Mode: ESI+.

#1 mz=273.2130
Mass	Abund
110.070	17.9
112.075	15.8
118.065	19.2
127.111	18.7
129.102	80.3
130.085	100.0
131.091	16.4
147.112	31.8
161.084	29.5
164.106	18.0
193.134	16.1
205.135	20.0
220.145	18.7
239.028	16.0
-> No formula scored well. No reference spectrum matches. Retention 5.5 min.

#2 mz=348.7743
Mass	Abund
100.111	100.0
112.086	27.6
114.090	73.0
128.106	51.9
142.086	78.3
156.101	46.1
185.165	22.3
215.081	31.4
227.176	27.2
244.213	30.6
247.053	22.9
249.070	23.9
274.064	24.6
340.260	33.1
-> Fragments with one fitting formula: 100.111 C6H14N+. No formula scored well. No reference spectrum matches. Retention 5.6 min.

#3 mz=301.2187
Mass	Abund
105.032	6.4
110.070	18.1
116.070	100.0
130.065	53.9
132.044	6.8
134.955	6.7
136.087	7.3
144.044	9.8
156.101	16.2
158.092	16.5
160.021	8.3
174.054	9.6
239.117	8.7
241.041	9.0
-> Best ion formula, uncertain: C14H29N4O3+. A better scan would help confirm this. Confidence 0.63. Retention 5.7 min.

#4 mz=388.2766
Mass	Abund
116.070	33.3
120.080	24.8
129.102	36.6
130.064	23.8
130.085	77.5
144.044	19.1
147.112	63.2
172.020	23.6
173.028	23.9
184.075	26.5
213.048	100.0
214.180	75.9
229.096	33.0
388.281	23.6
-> C19H38N3O5+; most likely C19H37N3O5 as [M+H]+. No structure assigned. Confidence 0.84. Retention 5.6 min.
Ranked candidates for C19H37N3O5 [M+H]+: CCCCCC(O)CC(=O)NC(C(=O)NC(CCCCN)C(=O)O)C(C)C (in silico), p=0.20; other, p=0.80

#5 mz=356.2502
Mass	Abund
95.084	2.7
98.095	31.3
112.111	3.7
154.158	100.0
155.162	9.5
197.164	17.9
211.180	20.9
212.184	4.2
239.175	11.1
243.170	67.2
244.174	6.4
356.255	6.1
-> C18H34N3O4+; most likely C18H33N3O4 as [M+H]+. No structure assigned. Class: Carboxylic acids and derivatives. A better scan would help confirm this. Confidence 0.75. Retention 5.7 min.

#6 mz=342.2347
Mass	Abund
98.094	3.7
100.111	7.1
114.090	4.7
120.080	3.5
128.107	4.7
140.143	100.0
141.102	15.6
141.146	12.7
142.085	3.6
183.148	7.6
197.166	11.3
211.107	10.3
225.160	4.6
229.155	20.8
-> Fragments with one fitting formula: 140.143 C9H18N+, 100.111 C6H14N+. Candidate ion formulas, none certain: C17H32N3O4+ 0.15. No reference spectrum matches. Retention 5.7 min.

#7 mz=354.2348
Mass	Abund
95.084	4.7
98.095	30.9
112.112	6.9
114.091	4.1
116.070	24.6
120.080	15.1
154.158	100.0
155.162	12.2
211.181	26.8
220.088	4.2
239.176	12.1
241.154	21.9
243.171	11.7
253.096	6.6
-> Fragments with one fitting formula: 154.158 C10H20N+, 116.070 C5H10NO2+, 112.112 C7H14N+, 98.095 C6H12N+. Candidate ion formulas, none certain: C18H32N3O4+ 0.10. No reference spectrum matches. Retention 5.6 min.

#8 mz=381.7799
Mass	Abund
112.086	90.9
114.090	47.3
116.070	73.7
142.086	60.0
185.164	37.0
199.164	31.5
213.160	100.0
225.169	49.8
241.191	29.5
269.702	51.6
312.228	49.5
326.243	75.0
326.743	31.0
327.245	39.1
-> Fragments with one fitting formula: 116.070 C5H10NO2+. No formula scored well. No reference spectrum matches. Retention 5.5 min.

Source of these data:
Organism: Photorhabdus or Xenorhabdus
Instrument: impact
Preparation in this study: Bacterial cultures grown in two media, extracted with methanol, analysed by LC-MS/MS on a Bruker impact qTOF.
Extract: methanol
Material: bacterial culture extract
Method: Bruker impact qTOF LC-MS/MS
Project: PhotoXeno Thai screen
Repository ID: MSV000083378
